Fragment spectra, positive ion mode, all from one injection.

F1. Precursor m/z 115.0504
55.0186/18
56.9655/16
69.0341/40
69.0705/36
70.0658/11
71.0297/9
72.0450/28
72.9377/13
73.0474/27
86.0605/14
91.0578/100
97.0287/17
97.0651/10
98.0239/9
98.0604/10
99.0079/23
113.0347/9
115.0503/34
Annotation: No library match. No formula scored well. Small ions: 113.0347 C4H5N2O2+, 98.0239 C4H4NO2+, 72.0450 C3H6NO+, 69.0341 C4H5O+. Observed at 4.0 min.

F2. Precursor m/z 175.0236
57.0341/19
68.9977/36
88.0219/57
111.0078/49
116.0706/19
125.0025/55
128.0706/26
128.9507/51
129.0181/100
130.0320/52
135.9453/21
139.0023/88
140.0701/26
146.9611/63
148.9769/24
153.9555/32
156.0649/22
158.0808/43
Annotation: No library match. No formula scored well. Small ions: 111.0078 C5H3O3+, 57.0341 C3H5O+. Observed at 4.0 min.

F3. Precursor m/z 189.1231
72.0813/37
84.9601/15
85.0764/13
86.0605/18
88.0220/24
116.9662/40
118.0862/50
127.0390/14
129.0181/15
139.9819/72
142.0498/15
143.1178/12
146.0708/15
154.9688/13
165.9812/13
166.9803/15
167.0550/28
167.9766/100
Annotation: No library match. No formula scored well. Small ions: 143.1178 C7H15N2O+, 118.0862 C5H12NO2+, 86.0605 C4H8NO+, 85.0764 C4H9N2+, 72.0813 C4H10N+. Observed at 4.0 min.

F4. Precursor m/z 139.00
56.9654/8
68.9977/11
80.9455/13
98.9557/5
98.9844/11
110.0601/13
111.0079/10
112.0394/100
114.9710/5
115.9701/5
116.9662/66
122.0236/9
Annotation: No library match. No formula scored well. Observed at 4.0 min.

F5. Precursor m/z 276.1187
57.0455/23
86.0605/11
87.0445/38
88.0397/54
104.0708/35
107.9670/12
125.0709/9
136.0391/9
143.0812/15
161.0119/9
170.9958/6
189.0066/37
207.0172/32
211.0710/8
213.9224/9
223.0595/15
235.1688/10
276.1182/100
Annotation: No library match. No formula scored well. Small ions: 125.0709 C6H9N2O+, 104.0708 C4H10NO2+, 88.0397 C3H6NO2+, 87.0445 C4H7O2+, 86.0605 C4H8NO+. Observed at 4.0 min.

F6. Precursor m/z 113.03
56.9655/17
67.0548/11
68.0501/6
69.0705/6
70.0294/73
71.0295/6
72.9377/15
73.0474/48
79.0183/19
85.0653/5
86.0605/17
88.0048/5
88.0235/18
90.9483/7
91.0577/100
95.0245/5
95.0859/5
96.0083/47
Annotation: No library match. No formula scored well. Small ions: 68.0501 C4H6N+, 67.0548 C5H7+. Observed at 4.0 min.

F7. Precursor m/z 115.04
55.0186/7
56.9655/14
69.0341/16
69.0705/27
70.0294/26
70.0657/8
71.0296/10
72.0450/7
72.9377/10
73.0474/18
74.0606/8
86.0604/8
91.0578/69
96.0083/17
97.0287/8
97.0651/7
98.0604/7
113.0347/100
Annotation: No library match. No formula scored well. Small ions: 97.0287 C5H5O2+, 70.0294 C3H4NO+, 69.0341 C4H5O+. Observed at 4.0 min.

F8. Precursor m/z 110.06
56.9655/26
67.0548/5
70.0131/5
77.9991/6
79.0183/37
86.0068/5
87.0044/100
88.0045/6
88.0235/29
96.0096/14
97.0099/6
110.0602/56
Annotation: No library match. No formula scored well. Small ions: 79.0183 C5H3O+. Observed at 4.0 min.

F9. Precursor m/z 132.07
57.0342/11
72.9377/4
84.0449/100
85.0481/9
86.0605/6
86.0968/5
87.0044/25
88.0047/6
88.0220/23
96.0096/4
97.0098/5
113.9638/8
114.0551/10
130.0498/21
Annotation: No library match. No formula scored well. Observed at 4.1 min.

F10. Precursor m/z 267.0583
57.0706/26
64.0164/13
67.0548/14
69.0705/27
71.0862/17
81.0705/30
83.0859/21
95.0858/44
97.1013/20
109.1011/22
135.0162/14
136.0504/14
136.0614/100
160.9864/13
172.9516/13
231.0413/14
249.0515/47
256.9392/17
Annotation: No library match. No formula scored well. Small ions: 136.0504 C6H6N3O+, 67.0548 C5H7+. Observed at 4.1 min.

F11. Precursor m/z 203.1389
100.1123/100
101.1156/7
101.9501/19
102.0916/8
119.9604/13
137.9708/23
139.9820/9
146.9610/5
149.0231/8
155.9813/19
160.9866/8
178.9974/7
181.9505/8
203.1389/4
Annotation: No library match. No formula scored well. Small ions: 102.0916 C5H12NO+, 100.1123 C6H14N+. Observed at 4.1 min.

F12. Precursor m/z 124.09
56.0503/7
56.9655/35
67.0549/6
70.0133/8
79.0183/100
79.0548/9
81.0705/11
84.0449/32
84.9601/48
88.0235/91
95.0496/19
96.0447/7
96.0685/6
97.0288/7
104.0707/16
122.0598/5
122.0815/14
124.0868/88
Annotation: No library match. No formula scored well. Small ions: 95.0496 C6H7O+, 81.0705 C6H9+, 79.0548 C6H7+, 67.0549 C5H7+. Observed at 4.1 min.

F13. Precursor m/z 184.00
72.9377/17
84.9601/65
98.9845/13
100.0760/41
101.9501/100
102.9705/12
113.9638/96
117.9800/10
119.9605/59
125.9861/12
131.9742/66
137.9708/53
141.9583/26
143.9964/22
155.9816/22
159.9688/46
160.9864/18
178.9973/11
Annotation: Reads as inorganic or metal-containing ion. Observed at 4.1 min.

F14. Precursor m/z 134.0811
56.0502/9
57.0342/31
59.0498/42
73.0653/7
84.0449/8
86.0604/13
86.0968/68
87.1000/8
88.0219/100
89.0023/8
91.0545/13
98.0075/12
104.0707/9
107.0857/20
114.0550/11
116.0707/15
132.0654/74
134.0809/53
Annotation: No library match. No formula scored well. Small ions: 132.0654 C5H10NO3+, 116.0707 C5H10NO2+, 104.0707 C4H10NO2+, 86.0968 C5H12N+, 86.0604 C4H8NO+, 73.0653 C4H9O+, 59.0498 C3H7O+. Observed at 4.1 min.

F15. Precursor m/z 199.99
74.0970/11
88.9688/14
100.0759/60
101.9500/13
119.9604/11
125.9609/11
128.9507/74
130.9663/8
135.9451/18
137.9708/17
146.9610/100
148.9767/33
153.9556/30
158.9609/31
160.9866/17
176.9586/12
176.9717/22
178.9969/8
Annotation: Reads as inorganic or metal-containing ion. Observed at 4.2 min.

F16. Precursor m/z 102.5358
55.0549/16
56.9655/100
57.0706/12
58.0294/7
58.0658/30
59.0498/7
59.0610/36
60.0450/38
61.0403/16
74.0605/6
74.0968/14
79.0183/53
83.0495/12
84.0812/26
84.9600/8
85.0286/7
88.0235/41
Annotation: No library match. No formula scored well. Observed at 4.2 min.

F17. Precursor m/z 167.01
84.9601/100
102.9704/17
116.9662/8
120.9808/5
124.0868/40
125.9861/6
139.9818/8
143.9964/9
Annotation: Likely calcium adduct ion: CaC5H7N2O2+. Observed at 4.2 min.

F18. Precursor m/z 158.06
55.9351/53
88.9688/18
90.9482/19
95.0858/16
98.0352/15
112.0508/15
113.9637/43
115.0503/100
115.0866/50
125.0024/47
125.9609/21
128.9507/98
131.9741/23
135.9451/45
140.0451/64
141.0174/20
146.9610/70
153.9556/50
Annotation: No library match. No formula scored well. Small ions: 95.0858 C7H11+. Observed at 4.2 min.

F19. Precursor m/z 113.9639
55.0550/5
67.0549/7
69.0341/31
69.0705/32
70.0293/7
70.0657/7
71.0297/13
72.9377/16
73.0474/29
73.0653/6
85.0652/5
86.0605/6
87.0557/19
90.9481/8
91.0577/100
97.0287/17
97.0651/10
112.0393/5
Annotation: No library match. No formula scored well. Observed at 4.2 min.

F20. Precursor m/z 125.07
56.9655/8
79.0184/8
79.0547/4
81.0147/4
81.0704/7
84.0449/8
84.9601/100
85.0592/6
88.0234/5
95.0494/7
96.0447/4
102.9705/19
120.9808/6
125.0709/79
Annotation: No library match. No formula scored well. Small ions: 95.0494 C6H7O+, 84.0449 C4H6NO+, 81.0704 C6H9+, 79.0184 C5H3O+. Observed at 4.2 min.

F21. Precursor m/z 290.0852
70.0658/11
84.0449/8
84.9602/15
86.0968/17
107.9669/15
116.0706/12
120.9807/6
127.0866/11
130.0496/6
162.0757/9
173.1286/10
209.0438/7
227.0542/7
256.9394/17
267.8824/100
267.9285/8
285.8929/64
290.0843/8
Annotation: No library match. No formula scored well. Small ions: 127.0866 C6H11N2O+, 116.0706 C5H10NO2+, 86.0968 C5H12N+, 84.0449 C4H6NO+, 70.0658 C4H8N+. Observed at 4.2 min.

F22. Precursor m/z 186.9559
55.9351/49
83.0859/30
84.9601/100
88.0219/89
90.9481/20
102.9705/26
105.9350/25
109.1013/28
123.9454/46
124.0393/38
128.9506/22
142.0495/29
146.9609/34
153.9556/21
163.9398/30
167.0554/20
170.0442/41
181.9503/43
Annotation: Reads as inorganic or metal-containing ion. Observed at 4.2 min.

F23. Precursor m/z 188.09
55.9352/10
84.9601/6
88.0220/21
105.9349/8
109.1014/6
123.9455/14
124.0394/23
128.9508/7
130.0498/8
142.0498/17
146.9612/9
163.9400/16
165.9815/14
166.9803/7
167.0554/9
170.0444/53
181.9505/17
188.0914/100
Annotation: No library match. No formula scored well. Small ions: 142.0498 C6H8NO3+, 130.0498 C5H8NO3+. Observed at 4.3 min.

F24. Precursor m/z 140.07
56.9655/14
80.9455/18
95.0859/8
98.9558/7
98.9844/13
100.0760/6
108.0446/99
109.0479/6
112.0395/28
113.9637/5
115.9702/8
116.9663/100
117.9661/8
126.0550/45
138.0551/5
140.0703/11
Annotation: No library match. No formula scored well. Small ions: 126.0550 C6H8NO2+, 112.0395 C5H6NO2+, 108.0446 C6H6NO+, 100.0760 C5H10NO+. Observed at 4.3 min.

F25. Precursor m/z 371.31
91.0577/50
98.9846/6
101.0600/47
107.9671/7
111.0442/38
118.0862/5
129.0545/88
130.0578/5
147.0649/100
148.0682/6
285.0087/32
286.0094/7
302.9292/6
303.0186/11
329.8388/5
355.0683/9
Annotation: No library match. No formula scored well. Small ions: 129.0545 C6H9O3+, 111.0442 C6H7O2+, 101.0600 C5H9O2+. Observed at 4.3 min.

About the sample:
Sample origin: Nostoc punctiforme
Acquired on: Q Exactive
Preparation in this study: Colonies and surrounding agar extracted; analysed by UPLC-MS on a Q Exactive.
Extract: colony and surrounding agar
Medium: BG11 agar (with nitrogen)
Strain: ATCC 29133 (PCC 73102)
Genotype: pks2 knockout
Dataset: Nostoc punctiforme ATCC 29133
